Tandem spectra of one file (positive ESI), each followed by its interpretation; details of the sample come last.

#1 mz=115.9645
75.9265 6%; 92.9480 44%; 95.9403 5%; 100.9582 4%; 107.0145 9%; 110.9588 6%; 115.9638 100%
Likely inorganic or metal-containing ion. tR 7.2 min.

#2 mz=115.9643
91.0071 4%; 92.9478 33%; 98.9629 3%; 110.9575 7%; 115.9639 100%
Likely inorganic or metal-containing ion. A better scan would help confirm this. tR 7.3 min.

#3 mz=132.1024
78.9999 5%; 86.0970 100% "C5H12N+ (CH2O2 lost)"; 87.0992 6%; 96.9351 4%; 97.0104 5%; 98.0045 9%; 106.0124 8%; 113.1138 5%; 115.9616 11%; 115.9781 5%; 116.9700 8%; 117.9629 5%; 132.1024 36% "precursor"
Tentatively Leucine, CC(C)CC(N)C(=O)O or a related isomer (C6H13NO2, [M+H]+). Likely class: Carboxylic acids and derivatives. tR 7.2 min.
Possible structures for C6H13NO2 [M+H]+ (probability): Leucine, CC(C)CC(N)C(=O)O (51%); Isoleucine, CCC(C)C(N)C(=O)O (7%); something else (42%)

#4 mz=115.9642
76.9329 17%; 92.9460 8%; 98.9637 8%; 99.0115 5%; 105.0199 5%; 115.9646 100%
Likely inorganic or metal-containing ion. A better scan would help confirm this. tR 7.3 min.

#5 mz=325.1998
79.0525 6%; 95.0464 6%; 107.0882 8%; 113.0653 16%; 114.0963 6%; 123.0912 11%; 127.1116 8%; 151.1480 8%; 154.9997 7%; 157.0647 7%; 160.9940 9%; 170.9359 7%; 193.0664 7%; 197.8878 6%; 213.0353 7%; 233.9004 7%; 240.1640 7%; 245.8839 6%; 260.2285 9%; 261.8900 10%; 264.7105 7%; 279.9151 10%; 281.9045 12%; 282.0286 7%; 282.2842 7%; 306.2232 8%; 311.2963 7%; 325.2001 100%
By mass alone: 151.1480 C11H19+. tR 7.0 min.

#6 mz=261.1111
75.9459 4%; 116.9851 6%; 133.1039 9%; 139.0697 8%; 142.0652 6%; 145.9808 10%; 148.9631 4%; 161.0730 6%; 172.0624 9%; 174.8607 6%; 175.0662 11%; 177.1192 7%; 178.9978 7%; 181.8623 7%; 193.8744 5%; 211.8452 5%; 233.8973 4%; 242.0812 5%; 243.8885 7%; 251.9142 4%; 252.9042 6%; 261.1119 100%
Tentative composition C13H18NaO4+. A better scan would help confirm this. tR 7.0 min.

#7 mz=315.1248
77.0372 5%; 105.0350 36%; 105.0729 5%; 106.0358 10%; 109.1016 6% "C8H13+"; 114.9855 4%; 115.0780 6%; 115.9666 6%; 118.9601 5%; 131.0832 6%; 135.0845 6%; 136.1034 6%; 145.0903 5%; 149.0603 100% "C9H9O2+ (C9H10O3 lost)"; 150.0624 19%; 151.0742 5%; 172.9726 5%; 182.9570 9%; 194.8862 6%; 210.8648 5%; 231.9294 6%; 247.0116 6%; 251.8579 6%; 254.8880 5%; 258.0312 5%; 272.9123 7%; 275.9821 4%; 299.7061 4%
[M+H]+ of C18H18O5; probably Diethylene glycol dibenzoate, O=C(OCCOCCOC(=O)c1ccccc1)c1ccccc1 or a near isomer. tR 7.0 min.
Possible structures for C18H18O5 [M+H]+ (probability): Diethylene glycol dibenzoate, O=C(OCCOCCOC(=O)c1ccccc1)c1ccccc1 (43%); something else (57%)

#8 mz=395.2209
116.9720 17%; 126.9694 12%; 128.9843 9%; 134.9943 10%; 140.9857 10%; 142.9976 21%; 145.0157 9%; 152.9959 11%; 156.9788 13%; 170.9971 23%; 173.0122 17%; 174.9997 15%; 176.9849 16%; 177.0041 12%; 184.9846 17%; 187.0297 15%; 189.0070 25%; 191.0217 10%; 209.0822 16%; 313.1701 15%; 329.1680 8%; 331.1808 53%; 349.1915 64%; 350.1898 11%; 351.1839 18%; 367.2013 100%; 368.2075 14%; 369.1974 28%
Probably not a sample metabolite as such: iron adduct ion, FeC17H38N3O2Na+. tR 7.2 min.

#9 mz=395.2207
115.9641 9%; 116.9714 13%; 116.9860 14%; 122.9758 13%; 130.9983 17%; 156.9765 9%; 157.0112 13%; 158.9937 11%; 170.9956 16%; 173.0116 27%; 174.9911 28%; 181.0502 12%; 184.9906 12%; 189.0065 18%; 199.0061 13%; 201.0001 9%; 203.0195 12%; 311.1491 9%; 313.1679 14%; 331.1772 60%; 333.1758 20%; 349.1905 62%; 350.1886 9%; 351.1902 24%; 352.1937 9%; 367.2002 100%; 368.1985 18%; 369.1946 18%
Probably not a sample metabolite as such: iron adduct ion, FeC17H38N3O2Na+. tR 7.2 min.

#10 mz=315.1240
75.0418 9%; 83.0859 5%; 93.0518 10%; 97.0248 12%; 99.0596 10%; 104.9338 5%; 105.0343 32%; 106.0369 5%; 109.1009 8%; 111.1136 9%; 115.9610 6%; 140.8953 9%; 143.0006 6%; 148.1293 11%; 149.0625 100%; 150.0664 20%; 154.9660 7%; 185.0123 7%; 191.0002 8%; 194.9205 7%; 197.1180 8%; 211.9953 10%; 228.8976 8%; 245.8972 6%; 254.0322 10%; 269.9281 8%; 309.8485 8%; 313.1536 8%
Tentative composition C18H19O5+. Much of the strong signal is not assigned to this ion. tR 7.1 min.

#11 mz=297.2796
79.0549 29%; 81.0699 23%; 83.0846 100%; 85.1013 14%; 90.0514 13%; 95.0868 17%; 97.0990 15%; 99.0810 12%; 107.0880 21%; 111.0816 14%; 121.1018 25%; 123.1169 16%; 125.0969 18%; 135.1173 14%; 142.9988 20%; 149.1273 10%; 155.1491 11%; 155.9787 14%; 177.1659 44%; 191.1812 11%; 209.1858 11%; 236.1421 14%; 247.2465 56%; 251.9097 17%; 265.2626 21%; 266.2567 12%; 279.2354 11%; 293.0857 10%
The ion is C19H37O2+. Much of the strong signal is not assigned to this ion. tR 6.9 min.

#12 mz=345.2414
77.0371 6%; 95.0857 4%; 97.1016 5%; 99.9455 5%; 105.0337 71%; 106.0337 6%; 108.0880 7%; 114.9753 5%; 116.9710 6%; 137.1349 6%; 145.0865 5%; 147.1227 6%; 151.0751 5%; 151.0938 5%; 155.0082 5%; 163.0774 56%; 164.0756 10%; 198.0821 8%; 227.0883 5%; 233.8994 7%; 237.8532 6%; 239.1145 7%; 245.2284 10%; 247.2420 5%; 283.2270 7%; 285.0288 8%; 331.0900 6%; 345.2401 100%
Tentative composition C20H34NaO3+. tR 6.9 min.

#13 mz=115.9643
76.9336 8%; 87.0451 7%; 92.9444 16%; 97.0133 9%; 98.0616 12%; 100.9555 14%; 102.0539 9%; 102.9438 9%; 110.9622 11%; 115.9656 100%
Likely inorganic or metal-containing ion. A better scan would help confirm this. tR 7.2 min.

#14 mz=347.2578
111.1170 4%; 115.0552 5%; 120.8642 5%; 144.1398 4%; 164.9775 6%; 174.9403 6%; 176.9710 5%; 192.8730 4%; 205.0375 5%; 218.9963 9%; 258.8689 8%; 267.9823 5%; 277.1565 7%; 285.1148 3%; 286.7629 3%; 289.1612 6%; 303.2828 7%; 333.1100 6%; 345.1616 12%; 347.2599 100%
By mass alone: 144.1398 C8H18NO+, 115.0552 C9H7+, 111.1170 C8H15+. tR 7.1 min.

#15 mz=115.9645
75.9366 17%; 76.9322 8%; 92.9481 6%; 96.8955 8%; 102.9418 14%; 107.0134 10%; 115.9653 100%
Likely inorganic or metal-containing ion. tR 7.2 min.

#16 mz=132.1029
86.0967 100% "C5H12N+ (CH2O2 lost)"; 87.0996 8%; 88.0041 10%; 89.9694 11%; 91.9644 5%; 97.0105 10%; 102.9462 11%; 106.0160 11%; 109.0483 7%; 115.9673 16%; 121.9696 8%; 122.0162 9%; 132.1010 32% "precursor"
Tentatively Leucine, CC(C)CC(N)C(=O)O or a related isomer (C6H13NO2, [M+H]+). Likely class: Carboxylic acids and derivatives. tR 7.3 min.
Possible structures for C6H13NO2 [M+H]+ (probability): Leucine, CC(C)CC(N)C(=O)O (51%); Isoleucine, CCC(C)C(N)C(=O)O (7%); something else (42%)

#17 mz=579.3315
101.0595 15% "C5H9O2+"; 134.9859 26%; 145.0042 21%; 152.9949 29% "C3H6O5P+"; 162.9787 21% "C4H4O5P+"; 170.9829 10%; 180.9680 8%; 180.9914 41% "C4H6O6P+"; 188.9949 25% "C6H6O5P+"; 191.0094 12%; 198.9984 7%; 207.0073 26%; 216.9895 41% "C7H6O6P+"; 217.9876 8%; 219.0113 8%; 235.0016 65% "C7H8O7P+"; 237.0521 7% "C8H14O6P+"; 244.9855 24% "C8H6O7P+"; 262.9955 100% "C8H8O8P+"; 319.0601 33%; 337.0719 9%; 375.1209 13%; 393.1326 28% "C16H26O9P+ (C12H26O lost)"; 449.1969 43% "C20H34O9P+ (C8H18O lost)"; 450.1995 27%; 505.2625 17%; 523.2682 10% "C24H44O10P+ (C4H8 lost)"; 576.4128 12%
Tentative composition C28H52O10P+. tR 7.0 min.

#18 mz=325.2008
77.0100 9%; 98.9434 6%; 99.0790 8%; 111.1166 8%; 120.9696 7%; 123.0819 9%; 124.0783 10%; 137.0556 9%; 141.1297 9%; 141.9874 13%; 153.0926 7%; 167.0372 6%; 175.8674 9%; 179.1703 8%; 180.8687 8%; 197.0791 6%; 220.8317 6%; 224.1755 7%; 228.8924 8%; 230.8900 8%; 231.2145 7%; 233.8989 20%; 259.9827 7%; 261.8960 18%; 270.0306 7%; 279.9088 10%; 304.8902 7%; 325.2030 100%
By mass alone: 123.0819 C8H11O+, 111.1166 C8H15+. tR 7.0 min.

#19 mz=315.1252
75.0259 11%; 81.0708 11% "C6H9+"; 83.0848 8% "C6H11+"; 105.0334 25% "C7H5O+"; 109.1044 7%; 122.9649 5%; 133.0796 13%; 135.9285 6%; 149.0599 100% "C9H9O2+ (C9H10O3 lost)"; 150.0676 17% "C9H10O2+•"; 154.9606 8%; 157.1103 7%; 161.9686 9%; 162.1264 7%; 184.9900 6%; 219.9997 10%; 226.9448 8%; 227.9745 6%; 228.8574 7%; 233.9026 5%; 247.9607 8%; 252.9290 9%; 256.2689 10%; 267.8119 7%; 276.8720 5%; 291.1163 8%; 294.8543 8%; 313.1818 10%
C18H19O5+; most likely C18H18O5 as [M+H]+. No structure assigned. A better scan would help confirm this. tR 7.1 min.
Possible structures for C18H18O5 [M+H]+ (probability): Diethylene glycol dibenzoate, O=C(OCCOCCOC(=O)c1ccccc1)c1ccccc1 (39%); something else (61%)

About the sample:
Organism: Homo sapiens
Acquired on: maXis
Sample metadata: extract: ethanol extraction; clinical group: rotavirus vaccine responder; material: stool; recent antibiotic use: Never
Data set: CMI - UVA Fecal Metabolomics 10.11.2018
Tags: CMI, GNPS, Fecal, Metabolomics
